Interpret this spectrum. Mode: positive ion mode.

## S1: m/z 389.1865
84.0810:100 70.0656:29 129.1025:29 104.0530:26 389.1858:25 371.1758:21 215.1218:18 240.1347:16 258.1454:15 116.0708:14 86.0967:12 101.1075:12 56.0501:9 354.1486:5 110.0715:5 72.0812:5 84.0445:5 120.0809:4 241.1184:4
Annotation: Losses from the precursor: H2O to 371.1758. Ranked ion formulas (unconfirmed): C24H25N2O3+ 0.88; C16H29N4O5S+ 0.11. Top candidate: [M+H]+ of C24H24N2O3. Assuming C24H25N2O3+: assigned ions: 371.1758 C24H23N2O2+, 354.1486 C24H20NO2+, 129.1025 C6H13N2O+, 120.0809 C8H10N+, 116.0708 C5H10NO2+, 101.1075 C5H13N2+, 86.0967 C5H12N+, 84.0810 C5H10N+, 84.0445 C4H6NO+, 72.0812 C4H10N+, 70.0656 C4H8N+, 56.0501 C3H6N+. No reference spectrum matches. tR 139 s.

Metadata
Source given for the study: Bacteria
Mass spectrometer: Q Exactive
Strain: JB182
Study: Cheese culture extracts 20190516
